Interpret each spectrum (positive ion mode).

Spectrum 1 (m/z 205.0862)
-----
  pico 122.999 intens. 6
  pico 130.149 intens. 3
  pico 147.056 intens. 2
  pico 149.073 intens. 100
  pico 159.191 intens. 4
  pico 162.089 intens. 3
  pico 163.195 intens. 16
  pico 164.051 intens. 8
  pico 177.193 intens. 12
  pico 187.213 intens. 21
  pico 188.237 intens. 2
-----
Ion formula probably C12H13O3+. A better scan would help confirm this. Much of the strong signal is not assigned to this ion. Observed at 22.8 min.

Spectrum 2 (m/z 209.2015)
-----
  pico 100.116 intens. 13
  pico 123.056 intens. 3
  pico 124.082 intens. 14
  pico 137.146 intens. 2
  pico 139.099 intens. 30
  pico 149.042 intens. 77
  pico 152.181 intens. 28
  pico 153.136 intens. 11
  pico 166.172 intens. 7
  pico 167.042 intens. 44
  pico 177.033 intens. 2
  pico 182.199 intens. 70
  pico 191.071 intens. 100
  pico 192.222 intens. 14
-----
The ion is C13H25N2+. A better scan would help confirm this. Much of the strong signal is not assigned to this ion. Observed at 22.8 min.

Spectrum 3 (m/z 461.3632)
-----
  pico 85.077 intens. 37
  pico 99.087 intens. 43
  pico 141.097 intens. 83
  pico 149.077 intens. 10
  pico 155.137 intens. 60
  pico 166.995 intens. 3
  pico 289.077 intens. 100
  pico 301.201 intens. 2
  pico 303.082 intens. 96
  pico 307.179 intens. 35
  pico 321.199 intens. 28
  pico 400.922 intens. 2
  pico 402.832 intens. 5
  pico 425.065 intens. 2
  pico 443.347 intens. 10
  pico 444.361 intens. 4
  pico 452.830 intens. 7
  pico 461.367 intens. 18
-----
The ion is C29H49O4+. A better scan would help confirm this. Much of the strong signal is not assigned to this ion. Observed at 22.8 min.

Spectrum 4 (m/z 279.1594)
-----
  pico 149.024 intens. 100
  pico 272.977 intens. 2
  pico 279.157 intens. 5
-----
C16H23O4+; most likely C16H22O4 as [M+H]+. No structure assigned. Likely class: Benzene and substituted derivatives. A better scan would help confirm this. Observed at 22.9 min.
Peaks: 149.024 = C8H5O3+; 279.157 = C16H23O4+ (precursor)
Ranked candidates for C16H22O4 [M+H]+: Dibutyl phthalate, CCCCOC(=O)c1ccccc1C(=O)OCCCC (0.27); Octyl hydrogen phthalate, CCCCCCCCOC(=O)c1ccccc1C(=O)O (0.05); Diisobutyl phthalate, CC(C)COC(=O)c1ccccc1C(=O)OCC(C)C (0.05); none of these (0.63)

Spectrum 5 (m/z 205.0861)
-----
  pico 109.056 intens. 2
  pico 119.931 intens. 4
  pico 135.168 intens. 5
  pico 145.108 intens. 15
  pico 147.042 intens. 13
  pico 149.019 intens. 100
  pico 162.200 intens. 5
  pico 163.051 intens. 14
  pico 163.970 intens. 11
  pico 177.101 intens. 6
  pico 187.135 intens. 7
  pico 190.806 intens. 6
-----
Ion formula probably C12H13O3+. A better scan would help confirm this. Much of the strong signal is not assigned to this ion. Observed at 23.2 min.

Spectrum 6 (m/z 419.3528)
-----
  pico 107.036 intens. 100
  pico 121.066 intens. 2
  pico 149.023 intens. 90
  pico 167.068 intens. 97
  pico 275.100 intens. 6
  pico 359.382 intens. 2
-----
Ion formula probably C27H47O3+. A better scan would help confirm this. Much of the strong signal is not assigned to this ion. Observed at 23.3 min.

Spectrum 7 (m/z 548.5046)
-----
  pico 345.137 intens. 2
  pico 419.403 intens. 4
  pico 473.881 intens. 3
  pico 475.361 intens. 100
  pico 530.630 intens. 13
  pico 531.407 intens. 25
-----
The ion is C35H66NO3+. A better scan would help confirm this. Observed at 23.4 min.

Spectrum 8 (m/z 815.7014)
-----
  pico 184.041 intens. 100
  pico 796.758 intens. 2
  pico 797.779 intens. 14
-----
Likely the lipid SM 42:1;O2 (C47H95N2O6P, [M+H]+). A better scan would help confirm this. Observed at 23.5 min.

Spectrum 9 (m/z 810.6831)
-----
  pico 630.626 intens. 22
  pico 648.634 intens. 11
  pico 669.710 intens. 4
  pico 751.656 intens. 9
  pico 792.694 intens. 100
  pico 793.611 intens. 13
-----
Ion formula probably C48H92NO8+. A better scan would help confirm this. Much of the strong signal is not assigned to this ion. Observed at 23.5 min.

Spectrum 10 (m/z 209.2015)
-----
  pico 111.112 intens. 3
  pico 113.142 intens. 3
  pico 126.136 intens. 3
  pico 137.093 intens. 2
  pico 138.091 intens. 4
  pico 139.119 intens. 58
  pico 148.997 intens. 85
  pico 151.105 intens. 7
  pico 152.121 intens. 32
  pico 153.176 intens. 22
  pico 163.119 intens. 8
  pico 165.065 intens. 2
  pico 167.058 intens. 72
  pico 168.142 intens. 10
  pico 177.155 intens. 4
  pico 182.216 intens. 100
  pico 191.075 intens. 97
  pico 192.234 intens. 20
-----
The ion is C13H25N2+. A better scan would help confirm this. Much of the strong signal is not assigned to this ion. Observed at 23.6 min.

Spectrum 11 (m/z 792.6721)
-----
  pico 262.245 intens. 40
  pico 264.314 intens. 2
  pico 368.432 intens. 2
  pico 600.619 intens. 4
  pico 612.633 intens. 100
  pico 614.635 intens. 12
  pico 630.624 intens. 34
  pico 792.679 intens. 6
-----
C48H90NO7+; most likely C48H91NO8 as [M+H-H2O]+. No structure assigned. Observed at 23.6 min.
Peaks: 612.633 = C39H82NO3+; 630.624 = C42H80NO2+; 792.679 = C48H90NO7+ (precursor)

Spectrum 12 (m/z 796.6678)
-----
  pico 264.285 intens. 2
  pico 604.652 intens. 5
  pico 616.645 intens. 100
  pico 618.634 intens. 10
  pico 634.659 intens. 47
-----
C47H90NO8+; most likely C47H89NO8 as [M+H]+. No structure assigned. Likely class: Sphingolipids. A better scan would help confirm this. Observed at 23.6 min.
Peaks: 616.645 = C42H82NO+

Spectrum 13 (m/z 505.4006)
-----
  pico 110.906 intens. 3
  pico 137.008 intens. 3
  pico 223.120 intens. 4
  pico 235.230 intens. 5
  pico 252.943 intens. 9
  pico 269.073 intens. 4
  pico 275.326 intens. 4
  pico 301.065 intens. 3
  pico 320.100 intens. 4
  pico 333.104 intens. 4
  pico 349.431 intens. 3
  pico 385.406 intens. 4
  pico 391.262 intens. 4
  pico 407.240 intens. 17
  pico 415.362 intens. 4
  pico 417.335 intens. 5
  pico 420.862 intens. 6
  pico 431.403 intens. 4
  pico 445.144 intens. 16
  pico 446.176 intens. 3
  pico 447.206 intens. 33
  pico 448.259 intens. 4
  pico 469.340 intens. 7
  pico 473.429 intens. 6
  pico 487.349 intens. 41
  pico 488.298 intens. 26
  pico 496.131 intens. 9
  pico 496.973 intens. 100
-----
Ion formula probably C30H53N2O4+. A better scan would help confirm this. Much of the strong signal is not assigned to this ion. Observed at 23.7 min.

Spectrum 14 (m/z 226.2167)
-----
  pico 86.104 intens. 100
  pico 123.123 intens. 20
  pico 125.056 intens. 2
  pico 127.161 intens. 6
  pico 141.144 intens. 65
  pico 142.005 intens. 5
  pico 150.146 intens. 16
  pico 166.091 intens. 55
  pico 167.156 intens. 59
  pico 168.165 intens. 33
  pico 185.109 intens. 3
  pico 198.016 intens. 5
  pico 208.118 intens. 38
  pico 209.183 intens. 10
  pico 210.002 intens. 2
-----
Ion formula probably C14H28NO+. A better scan would help confirm this. Much of the strong signal is not assigned to this ion. Observed at 23.8 min.

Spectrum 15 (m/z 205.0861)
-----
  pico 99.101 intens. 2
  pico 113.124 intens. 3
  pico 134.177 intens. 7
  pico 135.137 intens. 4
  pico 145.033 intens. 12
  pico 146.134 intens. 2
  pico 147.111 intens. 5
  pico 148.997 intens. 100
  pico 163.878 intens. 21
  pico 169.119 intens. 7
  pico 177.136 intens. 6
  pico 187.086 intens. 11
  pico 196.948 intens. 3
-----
Ion formula probably C12H13O3+. A better scan would help confirm this. Much of the strong signal is not assigned to this ion. Observed at 23.9 min.

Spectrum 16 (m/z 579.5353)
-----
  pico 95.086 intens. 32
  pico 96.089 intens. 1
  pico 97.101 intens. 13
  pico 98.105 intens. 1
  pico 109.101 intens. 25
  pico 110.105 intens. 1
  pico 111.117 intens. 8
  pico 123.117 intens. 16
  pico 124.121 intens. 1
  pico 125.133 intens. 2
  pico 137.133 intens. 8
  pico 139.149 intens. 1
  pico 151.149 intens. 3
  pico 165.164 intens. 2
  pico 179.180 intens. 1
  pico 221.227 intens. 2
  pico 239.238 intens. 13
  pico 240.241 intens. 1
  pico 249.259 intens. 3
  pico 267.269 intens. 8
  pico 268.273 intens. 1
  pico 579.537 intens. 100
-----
Ion formula probably C37H71O4+. Observed at 24.0 min.
Peaks: 95.086 = C7H11+; 97.101 = C7H13+; 109.101 = C8H13+; 111.117 = C8H15+; 123.117 = C9H15+; 125.133 = C9H17+; 137.133 = C10H17+; 151.149 = C11H19+; 165.164 = C12H21+; 221.227 = C16H29+; 239.238 = C16H31O+; 249.259 = C18H33+; 267.269 = C18H35O+; 579.537 = C37H71O4+ (precursor)

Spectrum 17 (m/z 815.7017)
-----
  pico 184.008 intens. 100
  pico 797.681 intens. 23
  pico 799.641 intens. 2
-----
Ion formula probably C47H96N2O6P+. A better scan would help confirm this. Observed at 24.2 min.

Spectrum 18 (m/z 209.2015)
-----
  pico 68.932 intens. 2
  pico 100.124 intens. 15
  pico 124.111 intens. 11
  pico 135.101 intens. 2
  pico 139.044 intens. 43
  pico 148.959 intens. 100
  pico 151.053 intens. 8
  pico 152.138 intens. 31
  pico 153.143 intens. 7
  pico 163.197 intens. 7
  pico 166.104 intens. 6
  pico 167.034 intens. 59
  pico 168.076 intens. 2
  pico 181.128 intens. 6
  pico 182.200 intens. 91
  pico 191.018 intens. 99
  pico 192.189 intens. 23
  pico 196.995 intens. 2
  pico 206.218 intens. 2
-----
The ion is C13H25N2+. A better scan would help confirm this. Much of the strong signal is not assigned to this ion. Observed at 24.2 min.

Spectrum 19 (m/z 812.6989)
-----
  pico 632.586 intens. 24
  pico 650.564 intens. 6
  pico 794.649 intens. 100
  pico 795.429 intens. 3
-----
Ion formula probably C48H94NO8+. Much of the strong signal is not assigned to this ion. Observed at 24.3 min.

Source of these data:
Organism or sample type: Homo sapiens
Instrument: LTQ Velos ETD
Sample metadata: method: LC-MS/MS lipidomics, positive mode; material: cerebrospinal fluid; clinical group: reference population, no known metabolic disease
Data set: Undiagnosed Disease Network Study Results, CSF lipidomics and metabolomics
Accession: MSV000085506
